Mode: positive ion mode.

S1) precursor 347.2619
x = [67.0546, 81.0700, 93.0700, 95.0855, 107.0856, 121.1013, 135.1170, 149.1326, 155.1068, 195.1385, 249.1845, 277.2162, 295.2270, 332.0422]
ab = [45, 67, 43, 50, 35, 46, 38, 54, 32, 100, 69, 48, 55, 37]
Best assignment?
Fragments with one fitting formula: 135.1170 C10H15+, 121.1013 C9H13+, 107.0856 C8H11+, 95.0855 C7H11+, 93.0700 C7H9+, 81.0700 C6H9+, 67.0546 C5H7+. Formula: undetermined. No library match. Retention time: 243 s.

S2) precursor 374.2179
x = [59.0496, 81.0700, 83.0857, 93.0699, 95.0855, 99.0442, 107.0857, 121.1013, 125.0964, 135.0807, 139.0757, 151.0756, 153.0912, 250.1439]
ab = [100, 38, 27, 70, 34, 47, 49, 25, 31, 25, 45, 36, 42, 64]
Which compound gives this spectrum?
Candidate ion formulas, none certain: C18H32NO7+ (score 0.84, explains 93%). Assuming C18H32NO7+: fragments: 153.0912 C9H13O2+, 151.0756 C9H11O2+, 139.0757 C8H11O2+, 135.0807 C9H11O+, 125.0964 C8H13O+, 121.1013 C9H13+, 107.0857 C8H11+, 99.0442 C5H7O2+, 95.0855 C7H11+, 93.0699 C7H9+, 83.0857 C6H11+, 81.0700 C6H9+, 59.0496 C3H7O+. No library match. Retention time: 225 s.

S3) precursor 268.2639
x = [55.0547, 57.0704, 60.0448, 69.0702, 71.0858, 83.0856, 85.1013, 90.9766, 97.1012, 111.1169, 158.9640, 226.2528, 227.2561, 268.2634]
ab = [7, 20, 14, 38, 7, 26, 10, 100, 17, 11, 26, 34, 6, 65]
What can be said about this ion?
Tentative composition C17H34NO+. Retention time: 495 s.
Structure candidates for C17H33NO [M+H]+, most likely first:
- N-[(E)-pentadec-2-enyl]acetamide, CCCCCCCCCCCCC=CCNC(C)=O (37%)
- none of these (63%)
Annotated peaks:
- 268.2634 = C17H34NO+ precursor
- 226.2528 = C15H32N+ loss of C2H2O
- 111.1169 = C8H15+ loss of C9H19NO
- 97.1012 = C7H13+ loss of C10H21NO
- 85.1013 = C6H13+ loss of C11H21NO
- 83.0856 = C6H11+ loss of C11H23NO
- 71.0858 = C5H11+ loss of C12H23NO
- 69.0702 = C5H9+ loss of C12H25NO
- 60.0448 = C2H6NO+
- 57.0704 = C4H9+
- 55.0547 = C4H7+

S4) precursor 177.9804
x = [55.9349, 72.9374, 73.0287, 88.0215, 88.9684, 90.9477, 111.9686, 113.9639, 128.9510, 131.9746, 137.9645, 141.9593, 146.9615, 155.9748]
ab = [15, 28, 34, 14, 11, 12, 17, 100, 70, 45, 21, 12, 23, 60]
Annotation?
Reads as inorganic or metal-containing ion. Retention time: 504 s.

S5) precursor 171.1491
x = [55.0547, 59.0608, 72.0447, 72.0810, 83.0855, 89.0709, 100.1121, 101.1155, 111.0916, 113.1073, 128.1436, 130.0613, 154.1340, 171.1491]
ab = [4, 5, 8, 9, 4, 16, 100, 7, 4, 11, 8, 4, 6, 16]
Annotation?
Likely formula C9H18N2O ([M+H]+, ion C9H19N2O+). Retention time: 411 s.
Structure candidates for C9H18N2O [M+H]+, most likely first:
- 3-amino-N-cyclohexylpropanamide, NCCC(=O)NC1CCCCC1 (4%)
- 1-Cyclohexyl-3-ethylurea, CCNC(=O)NC1CCCCC1 (4%)
- 2-amino-N-cyclohexylpropanamide, CC(N)C(=O)NC1CCCCC1 (3%)
- none of these (89%)
Annotated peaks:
- 171.1491 = C9H19N2O+ precursor
- 128.1436 = C8H18N+ loss of HNCO
- 113.1073 = C6H13N2+ loss of C3H6O
- 111.0916 = C6H11N2+ loss of C3H8O
- 100.1121 = C6H14N+ loss of C3H5NO
- 89.0709 = C3H9N2O+ loss of C6H10
- 72.0810 = C4H10N+ loss of C5H9NO
- 72.0447 = C3H6NO+ loss of C6H13N
- 59.0608 = C2H7N2+ loss of C7H12O
- 55.0547 = C4H7+ loss of C5H12N2O

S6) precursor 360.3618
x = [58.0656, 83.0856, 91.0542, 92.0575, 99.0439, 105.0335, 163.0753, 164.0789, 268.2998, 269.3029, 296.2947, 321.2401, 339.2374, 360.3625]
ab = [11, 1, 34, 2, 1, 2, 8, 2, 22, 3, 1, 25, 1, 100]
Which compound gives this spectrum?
Likely Cetalkonium, CCCCCCCCCCCCCCCC[N+](C)(C)Cc1ccccc1 or a close isomer (C25H46N, [M]+). Likely class: Benzene and substituted derivatives. Retention time: 368 s.
Structure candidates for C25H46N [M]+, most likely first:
- Cetalkonium, CCCCCCCCCCCCCCCC[N+](C)(C)Cc1ccccc1 (85%)
- none of these (15%)
Annotated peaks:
- 360.3625 = C25H46N+ precursor
- 268.2998 = C18H38N+ loss of C7H8
- 91.0542 = C7H7+
- 58.0656 = C3H8N+

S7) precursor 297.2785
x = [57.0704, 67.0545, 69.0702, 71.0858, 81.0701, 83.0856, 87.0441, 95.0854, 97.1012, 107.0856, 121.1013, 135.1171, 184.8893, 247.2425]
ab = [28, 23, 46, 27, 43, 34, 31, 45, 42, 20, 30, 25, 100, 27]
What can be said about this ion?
Ion formula C19H37O2+; adduct and structure open. Likely class: Fatty Acyls. Retention time: 403 s.
Annotated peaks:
- 247.2425 = C18H31+ loss of CH6O2
- 135.1171 = C10H15+ loss of C9H22O2
- 121.1013 = C9H13+ loss of C10H24O2
- 107.0856 = C8H11+ loss of C11H26O2
- 97.1012 = C7H13+
- 95.0854 = C7H11+
- 87.0441 = C4H7O2+
- 83.0856 = C6H11+
- 81.0701 = C6H9+
- 71.0858 = C5H11+
- 69.0702 = C5H9+
- 67.0545 = C5H7+
- 57.0704 = C4H9+

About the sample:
Organism: Homo sapiens
Instrument: Q Exactive
Study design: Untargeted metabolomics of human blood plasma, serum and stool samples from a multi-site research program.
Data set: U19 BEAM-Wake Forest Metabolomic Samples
